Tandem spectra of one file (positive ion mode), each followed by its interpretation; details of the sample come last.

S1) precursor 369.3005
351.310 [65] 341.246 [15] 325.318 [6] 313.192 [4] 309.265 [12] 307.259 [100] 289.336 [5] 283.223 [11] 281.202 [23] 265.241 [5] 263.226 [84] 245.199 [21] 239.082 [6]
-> Ion formula C22H41O4+; adduct and structure open. This scan alone may not settle the call. Much of the strong signal is not assigned to this ion. tR 9.7 min.

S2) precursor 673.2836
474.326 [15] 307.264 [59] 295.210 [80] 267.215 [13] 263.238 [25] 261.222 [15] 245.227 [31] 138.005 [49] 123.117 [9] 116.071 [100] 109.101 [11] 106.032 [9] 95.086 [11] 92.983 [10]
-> Fragments with one fitting formula: 123.117 C9H15+, 116.071 C5H10NO2+, 109.101 C8H13+, 95.086 C7H11+. tR 10.0 min.

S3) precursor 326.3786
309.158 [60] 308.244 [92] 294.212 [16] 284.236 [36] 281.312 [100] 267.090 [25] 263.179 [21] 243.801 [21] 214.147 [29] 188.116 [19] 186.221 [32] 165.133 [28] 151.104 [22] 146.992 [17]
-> Tentative composition C22H48N+. tR 9.7 min.

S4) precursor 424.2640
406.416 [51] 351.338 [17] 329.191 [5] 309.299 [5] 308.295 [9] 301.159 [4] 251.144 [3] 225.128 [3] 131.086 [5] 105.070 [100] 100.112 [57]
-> Ion formula C30H34NO+; adduct and structure open. This scan alone may not settle the call. tR 9.8 min.
Fragment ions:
- 329.191 = C24H25O+ (C6H9N lost)
- 301.159 = C22H21O+
- 131.086 = C10H11+
- 105.070 = C8H9+

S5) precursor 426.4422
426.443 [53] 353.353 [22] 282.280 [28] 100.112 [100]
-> Likely formula C26H55N3O ([M+H]+, ion C26H56N3O+). tR 9.9 min.
Fragment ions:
- 426.443 = C26H56N3O+ (precursor)
- 353.353 = C22H45N2O+ (C4H11N lost)
- 282.280 = C18H36NO+
- 100.112 = C6H14N+
Possible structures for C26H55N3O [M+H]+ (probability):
- CCCCCCCCCCCCCCCC(=O)NCCN(CC)CCN(CC)CC (in silico): 0.13
- other: 0.87

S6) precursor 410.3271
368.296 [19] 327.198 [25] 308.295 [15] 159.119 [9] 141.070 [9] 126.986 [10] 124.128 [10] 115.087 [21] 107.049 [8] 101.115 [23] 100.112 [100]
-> Tentative composition C24H44NO4+. tR 9.8 min.
Fragment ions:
- 308.295 = C20H38NO+
- 141.070 = C11H9+
- 107.049 = C7H7O+
- 100.112 = C6H14N+

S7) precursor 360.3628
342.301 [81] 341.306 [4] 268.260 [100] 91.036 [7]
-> Tentative composition C25H46N+. Much of the strong signal is not assigned to this ion. tR 9.6 min.

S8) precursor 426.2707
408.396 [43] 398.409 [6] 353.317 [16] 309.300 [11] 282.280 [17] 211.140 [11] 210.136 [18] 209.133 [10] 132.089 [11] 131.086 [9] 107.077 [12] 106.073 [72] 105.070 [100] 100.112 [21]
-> Fragments with one fitting formula: 131.086 C10H11+, 105.070 C8H9+, 100.112 C6H14N+. tR 9.5 min.

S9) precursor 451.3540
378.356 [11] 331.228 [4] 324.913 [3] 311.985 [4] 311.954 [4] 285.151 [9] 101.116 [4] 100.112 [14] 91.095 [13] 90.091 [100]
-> Tentative composition C26H47N2O4+. tR 9.8 min.
Fragment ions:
- 100.112 = C6H14N+
- 90.091 = C4H12NO+

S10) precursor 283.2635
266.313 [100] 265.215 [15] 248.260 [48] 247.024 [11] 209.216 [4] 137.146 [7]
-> Tentative composition C18H35O2+. This scan alone may not settle the call. Much of the strong signal is not assigned to this ion. tR 10.0 min.

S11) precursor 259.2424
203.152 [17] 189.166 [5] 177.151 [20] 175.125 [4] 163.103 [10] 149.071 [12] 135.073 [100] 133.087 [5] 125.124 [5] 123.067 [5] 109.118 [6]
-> Ion formula C19H31+; adduct and structure open. This scan alone may not settle the call. Much of the strong signal is not assigned to this ion. tR 9.7 min.

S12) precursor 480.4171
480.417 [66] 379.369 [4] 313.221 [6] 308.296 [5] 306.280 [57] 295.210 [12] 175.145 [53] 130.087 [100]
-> Ranked ion formulas (unconfirmed): C28H54N3O3+ 0.59. Top candidate: [M+H]+ of C28H53N3O3. If C28H54N3O3+: assigned ions: 308.296 C20H38NO+, 306.280 C20H36NO+, 175.145 C8H19N2O2+, 130.087 C6H12NO2+. tR 9.8 min.

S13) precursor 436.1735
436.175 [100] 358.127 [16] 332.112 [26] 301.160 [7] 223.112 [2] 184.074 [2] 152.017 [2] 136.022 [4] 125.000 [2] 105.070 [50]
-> Precursor loses C6H6 to 358.127. Fragments with one fitting formula: 105.070 C8H9+. tR 9.4 min.

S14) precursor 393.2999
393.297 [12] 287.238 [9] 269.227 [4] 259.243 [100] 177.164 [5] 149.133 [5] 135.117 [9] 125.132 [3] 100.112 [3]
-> Likely formula C24H40O4 ([M+H]+, ion C24H41O4+). tR 9.5 min.
Fragment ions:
- 393.297 = C24H41O4+ (precursor)
- 287.238 = C20H31O+
- 259.243 = C19H31+
- 177.164 = C13H21+
- 149.133 = C11H17+
- 135.117 = C10H15+

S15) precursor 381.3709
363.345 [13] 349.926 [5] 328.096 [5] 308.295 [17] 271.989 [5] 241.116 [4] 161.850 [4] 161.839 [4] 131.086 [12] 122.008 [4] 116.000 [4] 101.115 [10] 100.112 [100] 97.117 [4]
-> Fragments with one fitting formula: 131.086 C10H11+, 100.112 C6H14N+. tR 10.1 min.

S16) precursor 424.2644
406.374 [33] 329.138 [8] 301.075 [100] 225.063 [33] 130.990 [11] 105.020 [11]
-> Ion formula C30H34NO+; adduct and structure open. This scan alone may not settle the call. Much of the strong signal is not assigned to this ion. tR 9.9 min.

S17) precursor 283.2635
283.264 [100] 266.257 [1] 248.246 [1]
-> Tentative composition C18H35O2+. This scan alone may not settle the call. tR 10.0 min.

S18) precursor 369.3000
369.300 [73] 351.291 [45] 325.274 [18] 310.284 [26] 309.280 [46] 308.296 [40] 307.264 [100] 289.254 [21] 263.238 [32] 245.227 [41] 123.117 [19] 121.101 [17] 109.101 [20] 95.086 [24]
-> Ion formula C22H41O4+; adduct and structure open. tR 9.3 min.
Fragment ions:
- 369.300 = C22H41O4+ (precursor)
- 351.291 = C22H39O3+ (H2O lost)
- 325.274 = C20H37O3+ (C2H4O lost)
- 309.280 = C20H37O2+ (C2H4O2 lost)
- 307.264 = C20H35O2+ (C2H6O2 lost)
- 289.254 = C20H33O+ (C2H8O3 lost)
- 263.238 = C18H31O+
- 123.117 = C9H15+
- 121.101 = C9H13+
- 109.101 = C8H13+
- 95.086 = C7H11+
Possible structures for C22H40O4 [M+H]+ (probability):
- 2-(2-hydroxyethoxy)ethyl (9Z,12Z)-octadeca-9,12-dienoate, CCCCCC=CCC=CCCCCCCCC(=O)OCCOCCO: 0.24
- other: 0.76

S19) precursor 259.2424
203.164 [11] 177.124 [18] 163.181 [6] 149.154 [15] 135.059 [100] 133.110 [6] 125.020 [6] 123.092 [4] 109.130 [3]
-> Ion formula C19H31+; adduct and structure open. This scan alone may not settle the call. Much of the strong signal is not assigned to this ion. tR 9.9 min.

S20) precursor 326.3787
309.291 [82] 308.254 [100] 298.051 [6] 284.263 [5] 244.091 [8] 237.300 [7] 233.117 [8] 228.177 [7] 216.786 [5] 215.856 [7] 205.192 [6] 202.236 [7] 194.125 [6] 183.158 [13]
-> Tentative composition C22H48N+. Much of the strong signal is not assigned to this ion. tR 9.4 min.

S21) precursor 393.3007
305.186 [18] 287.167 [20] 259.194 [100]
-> Tentative composition C24H41O4+. Much of the strong signal is not assigned to this ion. tR 9.7 min.

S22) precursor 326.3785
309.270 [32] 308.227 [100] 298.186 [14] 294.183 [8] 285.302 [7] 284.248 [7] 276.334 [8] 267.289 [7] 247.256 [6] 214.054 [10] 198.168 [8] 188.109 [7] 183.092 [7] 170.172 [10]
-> Tentative composition C22H48N+. tR 10.1 min.

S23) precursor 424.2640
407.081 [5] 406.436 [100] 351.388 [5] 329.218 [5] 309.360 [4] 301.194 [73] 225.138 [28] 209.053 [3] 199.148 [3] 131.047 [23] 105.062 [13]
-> Ion formula C30H34NO+; adduct and structure open. This scan alone may not settle the call. Much of the strong signal is not assigned to this ion. tR 9.8 min.

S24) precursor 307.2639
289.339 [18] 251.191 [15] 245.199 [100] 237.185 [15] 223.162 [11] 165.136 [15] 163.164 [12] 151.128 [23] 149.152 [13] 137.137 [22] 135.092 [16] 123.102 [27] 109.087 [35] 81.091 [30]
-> Ion formula C20H35O2+; adduct and structure open. This scan alone may not settle the call. Much of the strong signal is not assigned to this ion. tR 9.7 min.

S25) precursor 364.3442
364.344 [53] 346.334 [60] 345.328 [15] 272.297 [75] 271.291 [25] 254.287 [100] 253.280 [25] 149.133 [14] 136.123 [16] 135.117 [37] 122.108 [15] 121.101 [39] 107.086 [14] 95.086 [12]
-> Precursor loses H2O to 346.334. Fragments with one fitting formula: 149.133 C11H17+, 135.117 C10H15+, 121.101 C9H13+, 107.086 C8H11+, 95.086 C7H11+. tR 10.0 min.

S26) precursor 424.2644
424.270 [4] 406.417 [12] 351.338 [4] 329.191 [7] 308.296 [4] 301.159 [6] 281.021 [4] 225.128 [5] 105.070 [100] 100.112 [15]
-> Ion formula C30H34NO+; adduct and structure open. This scan alone may not settle the call. tR 9.9 min.
Fragment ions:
- 329.191 = C24H25O+ (C6H9N lost)
- 301.159 = C22H21O+
- 225.128 = C16H17O+
- 105.070 = C8H9+
Possible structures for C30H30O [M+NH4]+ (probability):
- 2,4,5-tris(1-phenylethyl)phenol, CC(c1ccccc1)c1cc(C(C)c2ccccc2)c(C(C)c2ccccc2)cc1O: 0.18
- 2,3,6-tris(1-phenylethyl)phenol, CC(c1ccccc1)c1ccc(C(C)c2ccccc2)c(C(C)c2ccccc2)c1O: 0.11
- 2,4,6-tris(1-phenylethyl)phenol, CC(c1ccccc1)c1cc(C(C)c2ccccc2)c(O)c(C(C)c2ccccc2)c1: 0.07
- 2,3,5-tris(1-phenylethyl)phenol, CC(c1ccccc1)c1cc(O)c(C(C)c2ccccc2)c(C(C)c2ccccc2)c1: 0.04
- 3,4,5-tris(1-phenylethyl)phenol, CC(c1ccccc1)c1cc(O)cc(C(C)c2ccccc2)c1C(C)c1ccccc1: 0.03
- other: 0.57

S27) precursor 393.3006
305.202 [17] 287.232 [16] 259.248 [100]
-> Tentative composition C24H41O4+. Much of the strong signal is not assigned to this ion. tR 9.8 min.

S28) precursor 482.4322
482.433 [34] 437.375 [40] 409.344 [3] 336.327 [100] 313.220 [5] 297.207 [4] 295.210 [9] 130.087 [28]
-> Ranked ion formulas (unconfirmed): C28H56N3O3+ 0.18. Precursor loses C2H7N to 437.375. Fragments with one fitting formula: 130.087 C6H12NO2+. tR 10.0 min.

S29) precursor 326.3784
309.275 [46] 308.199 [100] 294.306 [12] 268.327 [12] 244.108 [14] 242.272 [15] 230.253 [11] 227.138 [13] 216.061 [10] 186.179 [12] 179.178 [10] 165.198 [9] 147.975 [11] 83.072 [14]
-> Tentative composition C22H48N+. Much of the strong signal is not assigned to this ion. tR 9.9 min.

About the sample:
Organism or sample type: Homo sapiens
Instrument: LTQ Orbitrap Velos
This injection: strain: HEK293T-ACE2; material: cells; treatment: SARS-CoV-2 infection (USA-WA1/2020)
Dataset: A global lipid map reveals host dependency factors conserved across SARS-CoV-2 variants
